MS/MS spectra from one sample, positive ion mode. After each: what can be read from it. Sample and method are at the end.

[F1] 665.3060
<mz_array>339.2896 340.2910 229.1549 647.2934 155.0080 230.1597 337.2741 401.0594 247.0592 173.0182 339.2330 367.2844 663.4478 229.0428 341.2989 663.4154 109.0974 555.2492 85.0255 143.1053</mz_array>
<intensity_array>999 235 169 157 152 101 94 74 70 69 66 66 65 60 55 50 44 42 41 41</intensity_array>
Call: Tentative composition C29H55KO12P+. Another ion of the same compound would help confirm this. Elutes at 483 s.
Annotated peaks: 647.2934 C29H53KO11P+ | 401.0594 C11H23KO11P+ | 339.2896 C21H39O3+ | 339.2330 C16H35O7+ | 337.2741 C21H37O3+ | 247.0592 C13H11O5+ | 143.1053 C8H15O2+

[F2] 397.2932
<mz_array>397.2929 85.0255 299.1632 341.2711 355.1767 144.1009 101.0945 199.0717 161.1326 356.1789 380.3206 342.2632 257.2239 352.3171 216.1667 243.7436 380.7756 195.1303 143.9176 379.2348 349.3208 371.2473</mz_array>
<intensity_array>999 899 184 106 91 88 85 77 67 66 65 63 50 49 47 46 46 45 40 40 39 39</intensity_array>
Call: A weak lead: MG 18:0;O, C21H42O5, [M+Na]+. Another ion of the same compound would help confirm this. Elutes at 478 s.
Annotated peaks: 397.2929 C21H42NaO5+ (precursor) | 257.2239 C19H29+ | 161.1326 C12H17+ | 101.0945 C6H13O+ | 85.0255 C2H6NaO2+

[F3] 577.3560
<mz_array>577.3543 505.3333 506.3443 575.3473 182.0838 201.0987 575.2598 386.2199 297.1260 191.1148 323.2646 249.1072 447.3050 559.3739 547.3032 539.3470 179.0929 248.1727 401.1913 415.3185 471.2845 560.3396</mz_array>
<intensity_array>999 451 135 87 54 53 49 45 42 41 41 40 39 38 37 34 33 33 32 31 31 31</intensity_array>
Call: Likely formula C27H54O11 ([M+Na]+, ion C27H54NaO11+). Another ion of the same compound would help confirm this. Elutes at 348 s.
Annotated peaks: 577.3543 C27H54NaO11+ (precursor) | 547.3032 C25H48NaO11+

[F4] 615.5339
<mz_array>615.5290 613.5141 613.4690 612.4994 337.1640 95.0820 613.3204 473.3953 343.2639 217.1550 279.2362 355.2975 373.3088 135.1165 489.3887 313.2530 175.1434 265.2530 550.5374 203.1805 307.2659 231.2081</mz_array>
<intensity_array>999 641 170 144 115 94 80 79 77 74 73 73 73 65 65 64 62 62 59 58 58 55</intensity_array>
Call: Tentative composition C40H71O4+. Elutes at 761 s.

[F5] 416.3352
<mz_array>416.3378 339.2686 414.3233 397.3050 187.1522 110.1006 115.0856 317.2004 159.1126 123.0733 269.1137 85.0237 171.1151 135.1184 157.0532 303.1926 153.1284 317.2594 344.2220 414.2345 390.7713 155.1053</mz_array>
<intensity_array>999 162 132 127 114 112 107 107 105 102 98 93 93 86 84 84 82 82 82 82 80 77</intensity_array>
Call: Tentative composition C23H46NO5+. This scan alone may not settle the call. Elutes at 367 s.

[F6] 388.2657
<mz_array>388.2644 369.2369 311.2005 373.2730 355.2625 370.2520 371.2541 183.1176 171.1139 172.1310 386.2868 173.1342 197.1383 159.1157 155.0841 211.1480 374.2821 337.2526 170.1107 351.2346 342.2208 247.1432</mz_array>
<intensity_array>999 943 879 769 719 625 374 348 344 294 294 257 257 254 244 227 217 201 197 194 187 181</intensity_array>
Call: Tentative composition C27H34NO+. This scan alone may not settle the call. Much of the strong signal is not assigned to this ion. Elutes at 349 s.

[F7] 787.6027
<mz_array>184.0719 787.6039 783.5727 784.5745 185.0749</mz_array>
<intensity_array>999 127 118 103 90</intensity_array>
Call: Ion formula C44H85NO8P+; adduct and structure open. Class: Glycerophospholipids. What was isolated is the M+1 isotope of that ion. Elutes at 680 s.

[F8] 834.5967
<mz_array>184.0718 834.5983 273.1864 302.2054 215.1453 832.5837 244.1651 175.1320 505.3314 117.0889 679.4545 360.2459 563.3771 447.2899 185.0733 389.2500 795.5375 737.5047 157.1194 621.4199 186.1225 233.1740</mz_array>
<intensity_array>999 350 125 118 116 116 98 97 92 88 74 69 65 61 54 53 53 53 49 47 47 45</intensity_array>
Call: Likely formula C48H84NO8P ([M+H]+, ion C48H85NO8P+). Elutes at 764 s.
Annotated peaks: 834.5983 C48H85NO8P+ (precursor) | 737.5047 C42H74O8P+ | 233.1740 C12H25O4+ | 184.0718 C5H15NO4P+ | 175.1320 C9H19O3+

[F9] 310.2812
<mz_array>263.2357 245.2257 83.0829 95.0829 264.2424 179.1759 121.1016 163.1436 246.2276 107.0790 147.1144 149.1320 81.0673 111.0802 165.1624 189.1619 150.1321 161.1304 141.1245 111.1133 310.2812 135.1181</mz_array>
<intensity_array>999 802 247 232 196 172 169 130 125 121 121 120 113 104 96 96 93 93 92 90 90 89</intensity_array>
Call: A weak lead: FA 18:2 ethyl ester, C20H36O2, [M+H]+. What was isolated is the M+1 isotope of that ion. Elutes at 589 s.

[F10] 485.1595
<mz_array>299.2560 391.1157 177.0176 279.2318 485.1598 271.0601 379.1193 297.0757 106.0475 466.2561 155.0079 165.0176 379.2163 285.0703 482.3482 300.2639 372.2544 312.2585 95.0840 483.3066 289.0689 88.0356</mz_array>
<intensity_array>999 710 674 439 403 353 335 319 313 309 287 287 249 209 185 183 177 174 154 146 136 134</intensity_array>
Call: Ion formula C29H25O7+; adduct and structure open. This scan alone may not settle the call. Elutes at 414 s.

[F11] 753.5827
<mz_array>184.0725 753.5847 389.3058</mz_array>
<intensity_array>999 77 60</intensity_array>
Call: Tentative composition C41H83N2NaO6P+. Another ion of the same compound would help confirm this. Elutes at 711 s.

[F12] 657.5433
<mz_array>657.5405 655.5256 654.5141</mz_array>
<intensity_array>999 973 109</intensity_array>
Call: Tentative composition C40H74NaO5+. This scan alone may not settle the call. Elutes at 774 s.

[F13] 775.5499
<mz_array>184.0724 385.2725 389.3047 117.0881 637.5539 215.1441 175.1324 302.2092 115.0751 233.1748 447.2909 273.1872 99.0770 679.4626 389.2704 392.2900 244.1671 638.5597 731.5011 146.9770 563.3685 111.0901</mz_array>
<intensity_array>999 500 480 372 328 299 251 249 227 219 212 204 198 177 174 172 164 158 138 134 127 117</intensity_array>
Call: No formula scored well. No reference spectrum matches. Elutes at 736 s.

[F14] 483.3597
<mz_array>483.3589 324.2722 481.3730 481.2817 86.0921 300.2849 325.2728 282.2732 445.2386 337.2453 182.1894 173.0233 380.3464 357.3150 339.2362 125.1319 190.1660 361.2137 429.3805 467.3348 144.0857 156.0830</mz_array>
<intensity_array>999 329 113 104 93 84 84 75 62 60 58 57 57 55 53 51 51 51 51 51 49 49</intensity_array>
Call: By mass alone: 125.1319 C9H17+. No formula scored well. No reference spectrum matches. Elutes at 665 s.

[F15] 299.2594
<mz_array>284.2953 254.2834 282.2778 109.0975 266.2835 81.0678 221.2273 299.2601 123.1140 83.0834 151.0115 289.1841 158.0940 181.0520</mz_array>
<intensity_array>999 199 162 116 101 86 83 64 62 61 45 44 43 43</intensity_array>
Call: Tentative composition C18H35O3+. This scan alone may not settle the call. Much of the strong signal is not assigned to this ion. Elutes at 432 s.

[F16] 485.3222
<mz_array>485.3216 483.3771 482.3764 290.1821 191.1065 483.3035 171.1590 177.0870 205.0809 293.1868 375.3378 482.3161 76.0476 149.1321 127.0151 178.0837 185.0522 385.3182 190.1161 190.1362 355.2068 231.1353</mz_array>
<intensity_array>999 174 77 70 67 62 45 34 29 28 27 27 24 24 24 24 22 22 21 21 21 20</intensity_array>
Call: By mass alone: 149.1321 C11H17+. No formula scored well. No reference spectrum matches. Elutes at 588 s.

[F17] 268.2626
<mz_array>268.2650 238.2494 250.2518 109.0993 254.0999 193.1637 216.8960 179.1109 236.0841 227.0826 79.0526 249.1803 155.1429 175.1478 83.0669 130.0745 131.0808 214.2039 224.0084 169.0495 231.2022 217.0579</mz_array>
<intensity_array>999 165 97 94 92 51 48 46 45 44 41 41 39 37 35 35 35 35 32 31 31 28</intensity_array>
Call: Precursor loses H2O to 250.2518, CH2O to 238.2494. By mass alone: 155.1429 C10H19O+. No formula scored well. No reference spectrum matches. Elutes at 394 s.

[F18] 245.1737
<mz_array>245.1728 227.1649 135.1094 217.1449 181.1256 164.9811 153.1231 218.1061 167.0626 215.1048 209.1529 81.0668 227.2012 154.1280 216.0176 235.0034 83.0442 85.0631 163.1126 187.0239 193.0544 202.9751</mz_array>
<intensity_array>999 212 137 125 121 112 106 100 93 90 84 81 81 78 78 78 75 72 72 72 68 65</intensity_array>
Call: Tentative composition C13H25O4+. Elutes at 375 s.

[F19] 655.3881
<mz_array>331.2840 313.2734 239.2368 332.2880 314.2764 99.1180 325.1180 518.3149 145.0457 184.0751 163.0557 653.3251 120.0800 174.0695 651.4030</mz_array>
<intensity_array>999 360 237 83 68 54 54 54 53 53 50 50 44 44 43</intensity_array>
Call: Tentative composition C31H59O14+. Elutes at 454 s.
Annotated peaks: 331.2840 C19H39O4+ | 325.1180 C23H17O2+ | 313.2734 C19H37O3+ | 239.2368 C16H31O+

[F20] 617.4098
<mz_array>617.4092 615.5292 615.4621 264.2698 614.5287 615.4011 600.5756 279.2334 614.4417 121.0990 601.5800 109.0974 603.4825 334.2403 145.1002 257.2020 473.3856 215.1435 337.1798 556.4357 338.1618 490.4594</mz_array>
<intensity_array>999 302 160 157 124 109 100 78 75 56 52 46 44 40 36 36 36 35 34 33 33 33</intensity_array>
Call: By mass alone: 145.1002 C11H13+. No formula scored well. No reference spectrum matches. Elutes at 748 s.

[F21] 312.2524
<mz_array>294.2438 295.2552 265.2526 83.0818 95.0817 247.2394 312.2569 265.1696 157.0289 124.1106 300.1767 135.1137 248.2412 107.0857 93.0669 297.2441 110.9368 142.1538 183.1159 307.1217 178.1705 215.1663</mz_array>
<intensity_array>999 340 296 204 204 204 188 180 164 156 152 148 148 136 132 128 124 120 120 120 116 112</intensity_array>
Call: Tentative composition C18H34NO3+. Elutes at 481 s.

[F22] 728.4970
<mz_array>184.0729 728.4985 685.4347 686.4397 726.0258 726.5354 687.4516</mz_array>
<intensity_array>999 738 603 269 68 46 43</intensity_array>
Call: Formula candidates: C39H70NO11+ 0.10. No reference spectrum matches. Elutes at 696 s.

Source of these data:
Organism: Mus musculus
Mass spectrometer: maXis
Study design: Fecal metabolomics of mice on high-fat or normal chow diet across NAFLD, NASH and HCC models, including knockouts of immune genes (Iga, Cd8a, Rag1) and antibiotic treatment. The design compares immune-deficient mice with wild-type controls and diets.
Antibiotics: none
Material: feces
Health: NASH, HCC, no IgA
Time: 11 months
Strain: C57Bl/6
Treatment: high-fat diet
Method: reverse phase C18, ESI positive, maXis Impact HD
Extract: ethanol-water (9:1)
Genotype: Iga knockout
Data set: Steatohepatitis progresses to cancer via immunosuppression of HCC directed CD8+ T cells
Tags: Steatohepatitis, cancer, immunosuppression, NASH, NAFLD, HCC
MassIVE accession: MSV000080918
